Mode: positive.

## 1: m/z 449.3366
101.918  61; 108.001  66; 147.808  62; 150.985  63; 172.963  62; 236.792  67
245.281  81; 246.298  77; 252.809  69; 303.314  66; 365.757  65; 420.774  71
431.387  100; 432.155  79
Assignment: Tentative composition C26H45N2O4+. This scan alone may not settle the call. Elutes at 11.0 min.

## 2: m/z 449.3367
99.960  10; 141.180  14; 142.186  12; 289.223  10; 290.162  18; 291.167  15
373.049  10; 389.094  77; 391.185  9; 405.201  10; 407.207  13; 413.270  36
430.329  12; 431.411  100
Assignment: Tentative composition C26H45N2O4+. This scan alone may not settle the call. Some main peaks are unassigned, so the spectrum may be mixed. Elutes at 11.1 min.

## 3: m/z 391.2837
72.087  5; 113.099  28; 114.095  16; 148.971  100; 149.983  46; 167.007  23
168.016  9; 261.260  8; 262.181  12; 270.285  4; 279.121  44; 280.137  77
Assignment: The ion is C24H39O4+. This scan alone may not settle the call. Some main peaks are unassigned, so the spectrum may be mixed. Elutes at 11.1 min.

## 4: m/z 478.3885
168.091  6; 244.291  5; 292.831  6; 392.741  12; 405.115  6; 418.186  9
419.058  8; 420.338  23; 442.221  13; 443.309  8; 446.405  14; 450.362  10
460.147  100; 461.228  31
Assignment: Tentative composition C29H52NO4+. This scan alone may not settle the call. Some main peaks are unassigned, so the spectrum may be mixed. Elutes at 11.1 min.

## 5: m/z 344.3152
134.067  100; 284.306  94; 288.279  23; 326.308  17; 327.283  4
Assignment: The ion is C20H42NO3+. This scan alone may not settle the call. Elutes at 11.2 min.

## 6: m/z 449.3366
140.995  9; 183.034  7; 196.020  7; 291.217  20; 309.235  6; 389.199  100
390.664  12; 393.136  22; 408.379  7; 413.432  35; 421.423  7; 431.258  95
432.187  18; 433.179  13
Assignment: Tentative composition C26H45N2O4+. This scan alone may not settle the call. Some main peaks are unassigned, so the spectrum may be mixed. Elutes at 11.2 min.

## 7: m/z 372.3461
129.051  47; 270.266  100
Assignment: Tentative composition C22H46NO3+. This scan alone may not settle the call. Some main peaks are unassigned, so the spectrum may be mixed. Elutes at 11.3 min.

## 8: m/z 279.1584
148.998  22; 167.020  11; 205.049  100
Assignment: Tentative composition C16H23O4+. Some main peaks are unassigned, so the spectrum may be mixed. Elutes at 11.4 min.

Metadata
Organism: Homo sapiens
Preparation in this study: Modified Folch chloroform/methanol extraction of 25 µL plasma; reversed-phase CSH C18 LC with positive ESI on an LTQ Orbitrap Velos; Agilent 6560 IM-QTOF also used.
This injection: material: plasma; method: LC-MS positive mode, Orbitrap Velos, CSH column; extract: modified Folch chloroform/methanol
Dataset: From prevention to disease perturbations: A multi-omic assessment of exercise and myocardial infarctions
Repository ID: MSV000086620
